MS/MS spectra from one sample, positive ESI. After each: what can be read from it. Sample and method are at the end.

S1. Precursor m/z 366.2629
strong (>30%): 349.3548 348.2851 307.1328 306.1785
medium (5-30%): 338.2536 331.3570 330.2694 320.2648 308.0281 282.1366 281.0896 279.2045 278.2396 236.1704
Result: Best ion formula, uncertain: C21H36NO4+. Much of the strong signal is not assigned to this ion. It comes off at 31.0 min.

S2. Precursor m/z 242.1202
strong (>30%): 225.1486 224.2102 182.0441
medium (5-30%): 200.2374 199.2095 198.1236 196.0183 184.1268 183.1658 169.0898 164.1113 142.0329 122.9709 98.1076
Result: Best ion formula, uncertain: C12H20NO2S+. A better scan would help confirm this. Much of the strong signal is not assigned to this ion. It comes off at 30.2 min.

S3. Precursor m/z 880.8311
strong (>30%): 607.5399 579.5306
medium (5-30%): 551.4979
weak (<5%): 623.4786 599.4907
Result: Ion formula C55H110NO6+; adduct and structure open. It comes off at 29.2 min.

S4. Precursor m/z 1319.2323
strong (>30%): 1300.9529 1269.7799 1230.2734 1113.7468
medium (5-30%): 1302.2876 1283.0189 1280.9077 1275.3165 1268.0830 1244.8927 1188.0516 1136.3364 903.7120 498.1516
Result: Ion formula C90H160NO4+; adduct and structure open. Another ion of the same compound would help confirm this. Much of the strong signal is not assigned to this ion. It comes off at 29.0 min.

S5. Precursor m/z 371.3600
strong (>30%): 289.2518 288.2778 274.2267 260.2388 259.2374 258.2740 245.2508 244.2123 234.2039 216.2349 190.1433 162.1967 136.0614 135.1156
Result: Small ions: 136.0614 C5H6N5+. Commonly read as 136.0614 (protonated adenine), though other structures fit. It comes off at 29.1 min.

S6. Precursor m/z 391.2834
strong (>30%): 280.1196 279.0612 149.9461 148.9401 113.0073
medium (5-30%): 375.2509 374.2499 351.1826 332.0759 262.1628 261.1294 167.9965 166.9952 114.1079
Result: Ion formula C24H39O4+; adduct and structure open. A better scan would help confirm this. Much of the strong signal is not assigned to this ion. It comes off at 30.5 min.

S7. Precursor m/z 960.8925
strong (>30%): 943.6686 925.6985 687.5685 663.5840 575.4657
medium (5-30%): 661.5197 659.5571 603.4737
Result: Best ion formula, uncertain: C61H118NO6+. A better scan would help confirm this. Much of the strong signal is not assigned to this ion. It comes off at 30.0 min.

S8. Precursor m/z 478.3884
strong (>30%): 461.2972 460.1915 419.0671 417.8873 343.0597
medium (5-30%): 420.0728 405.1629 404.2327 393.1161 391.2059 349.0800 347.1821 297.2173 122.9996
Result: Best ion formula, uncertain: C29H52NO4+. Much of the strong signal is not assigned to this ion. It comes off at 29.6 min.

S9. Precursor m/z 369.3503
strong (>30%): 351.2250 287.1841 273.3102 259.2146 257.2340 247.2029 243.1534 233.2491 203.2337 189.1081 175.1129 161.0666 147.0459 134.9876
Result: Best ion formula, uncertain: C27H45+. A better scan would help confirm this. Much of the strong signal is not assigned to this ion. It comes off at 30.6 min.

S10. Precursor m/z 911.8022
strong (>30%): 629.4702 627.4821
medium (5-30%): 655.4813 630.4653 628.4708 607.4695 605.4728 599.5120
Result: Ion formula C57H108NaO6+; adduct and structure open. A better scan would help confirm this. It comes off at 29.2 min.

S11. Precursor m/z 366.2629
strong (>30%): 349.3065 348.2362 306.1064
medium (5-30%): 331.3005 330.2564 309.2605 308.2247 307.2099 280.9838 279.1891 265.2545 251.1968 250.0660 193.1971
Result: Best ion formula, uncertain: C21H36NO4+. A better scan would help confirm this. Much of the strong signal is not assigned to this ion. It comes off at 29.5 min.

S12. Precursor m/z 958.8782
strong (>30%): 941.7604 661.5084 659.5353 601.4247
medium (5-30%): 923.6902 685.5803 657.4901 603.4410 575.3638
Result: Best ion formula, uncertain: C61H116NO6+. Much of the strong signal is not assigned to this ion. It comes off at 29.3 min.

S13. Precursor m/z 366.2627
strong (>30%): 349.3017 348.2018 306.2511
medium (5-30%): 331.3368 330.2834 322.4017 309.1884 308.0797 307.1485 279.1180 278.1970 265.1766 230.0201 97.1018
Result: Best ion formula, uncertain: C21H36NO4+. A better scan would help confirm this. Much of the strong signal is not assigned to this ion. It comes off at 30.1 min.

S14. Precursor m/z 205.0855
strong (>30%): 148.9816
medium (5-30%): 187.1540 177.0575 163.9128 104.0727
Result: Best ion formula, uncertain: C12H13O3+. Much of the strong signal is not assigned to this ion. It comes off at 31.1 min.

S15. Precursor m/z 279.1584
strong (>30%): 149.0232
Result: Ion C16H23O4+, likely [M+H]+ of C16H22O4; structure open. Class: Benzene and substituted derivatives. (p = 0.83). It comes off at 30.8 min.
Structure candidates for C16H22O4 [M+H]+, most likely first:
  Dibutyl phthalate, CCCCOC(=O)c1ccccc1C(=O)OCCCC: 0.27
  Octyl hydrogen phthalate, CCCCCCCCOC(=O)c1ccccc1C(=O)O: 0.07
  Diisobutyl phthalate, CC(C)COC(=O)c1ccccc1C(=O)OCC(C)C: 0.07
  none of these: 0.59
Peak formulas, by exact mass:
  149.0232: C8H5O3+

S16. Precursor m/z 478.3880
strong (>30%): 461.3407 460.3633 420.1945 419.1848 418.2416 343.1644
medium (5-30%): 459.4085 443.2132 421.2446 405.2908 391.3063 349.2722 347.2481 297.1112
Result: Best ion formula, uncertain: C29H52NO4+. Much of the strong signal is not assigned to this ion. It comes off at 30.0 min.

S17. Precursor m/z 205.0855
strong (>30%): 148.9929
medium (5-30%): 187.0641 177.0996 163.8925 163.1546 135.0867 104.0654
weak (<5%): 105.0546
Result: Best ion formula, uncertain: C12H13O3+. A better scan would help confirm this. Much of the strong signal is not assigned to this ion. It comes off at 30.2 min.

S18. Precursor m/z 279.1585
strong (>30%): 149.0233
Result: Ion C16H23O4+, likely [M+H]+ of C16H22O4; structure open. Class: Benzene and substituted derivatives. A better scan would help confirm this. (p = 0.84). It comes off at 29.7 min.
Structure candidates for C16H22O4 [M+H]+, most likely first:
  Dibutyl phthalate, CCCCOC(=O)c1ccccc1C(=O)OCCCC: 0.27
  Diisobutyl phthalate, CC(C)COC(=O)c1ccccc1C(=O)OCC(C)C: 0.07
  Octyl hydrogen phthalate, CCCCCCCCOC(=O)c1ccccc1C(=O)O: 0.06
  none of these: 0.60
Peak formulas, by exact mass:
  149.0233: C8H5O3+

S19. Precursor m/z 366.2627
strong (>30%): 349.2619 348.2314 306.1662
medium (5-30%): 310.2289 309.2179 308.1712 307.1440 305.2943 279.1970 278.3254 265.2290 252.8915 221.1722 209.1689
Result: Best ion formula, uncertain: C21H36NO4+. A better scan would help confirm this. It comes off at 30.6 min.

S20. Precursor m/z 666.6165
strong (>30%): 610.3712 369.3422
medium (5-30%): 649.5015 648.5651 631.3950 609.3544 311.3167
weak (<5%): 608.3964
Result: Best ion formula, uncertain: C45H80NO2+. A better scan would help confirm this. It comes off at 28.8 min.

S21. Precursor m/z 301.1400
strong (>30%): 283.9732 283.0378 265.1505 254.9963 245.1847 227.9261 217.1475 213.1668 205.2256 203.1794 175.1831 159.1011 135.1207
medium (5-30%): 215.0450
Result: Best ion formula, uncertain: C16H22NaO4+. A better scan would help confirm this. It comes off at 29.2 min.

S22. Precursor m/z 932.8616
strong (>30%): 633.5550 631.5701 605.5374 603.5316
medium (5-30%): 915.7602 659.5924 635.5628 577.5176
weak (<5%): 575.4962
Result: Ion formula C59H114NO6+; adduct and structure open. It comes off at 29.2 min.

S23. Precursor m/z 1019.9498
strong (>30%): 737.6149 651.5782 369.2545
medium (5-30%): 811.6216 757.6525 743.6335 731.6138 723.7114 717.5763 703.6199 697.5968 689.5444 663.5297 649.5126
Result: Best ion formula, uncertain: C72H123O2+. A better scan would help confirm this. Much of the strong signal is not assigned to this ion. It comes off at 29.0 min.

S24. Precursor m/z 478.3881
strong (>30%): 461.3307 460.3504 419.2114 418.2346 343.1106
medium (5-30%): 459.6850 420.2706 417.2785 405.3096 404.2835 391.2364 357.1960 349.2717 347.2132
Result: Best ion formula, uncertain: C29H52NO4+. A better scan would help confirm this. Much of the strong signal is not assigned to this ion. It comes off at 30.9 min.

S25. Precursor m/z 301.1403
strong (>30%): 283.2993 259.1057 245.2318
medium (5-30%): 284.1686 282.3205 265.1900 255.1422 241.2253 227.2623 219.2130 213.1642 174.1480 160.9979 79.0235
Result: Best ion formula, uncertain: C16H22NaO4+. A better scan would help confirm this. It comes off at 30.4 min.

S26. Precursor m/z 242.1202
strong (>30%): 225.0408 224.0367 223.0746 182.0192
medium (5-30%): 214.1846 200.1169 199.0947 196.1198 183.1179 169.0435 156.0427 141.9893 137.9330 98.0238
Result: Best ion formula, uncertain: C12H20NO2S+. A better scan would help confirm this. Much of the strong signal is not assigned to this ion. It comes off at 30.9 min.

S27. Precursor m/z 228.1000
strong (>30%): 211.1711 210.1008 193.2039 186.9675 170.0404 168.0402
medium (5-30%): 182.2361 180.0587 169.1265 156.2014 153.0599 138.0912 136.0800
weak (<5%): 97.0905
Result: Small ions: 138.0912 C8H12NO+. It comes off at 30.6 min.

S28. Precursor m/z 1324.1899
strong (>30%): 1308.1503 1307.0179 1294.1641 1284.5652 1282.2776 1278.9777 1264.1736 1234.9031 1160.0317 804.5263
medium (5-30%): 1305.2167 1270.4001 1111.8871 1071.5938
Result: Best ion formula, uncertain: C90H156NaO4+. Another ion of the same compound would help confirm this. It comes off at 29.0 min.

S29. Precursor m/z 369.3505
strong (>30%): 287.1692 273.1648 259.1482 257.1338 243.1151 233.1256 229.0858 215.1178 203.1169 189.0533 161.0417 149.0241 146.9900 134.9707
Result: Ion formula C27H45+; adduct and structure open. A better scan would help confirm this. Much of the strong signal is not assigned to this ion. It comes off at 29.7 min.

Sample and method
Source: Homo sapiens
Mass spectrometer: LTQ Velos ETD
Method: LC-MS/MS lipidomics, positive mode
Material: blood plasma
Clinical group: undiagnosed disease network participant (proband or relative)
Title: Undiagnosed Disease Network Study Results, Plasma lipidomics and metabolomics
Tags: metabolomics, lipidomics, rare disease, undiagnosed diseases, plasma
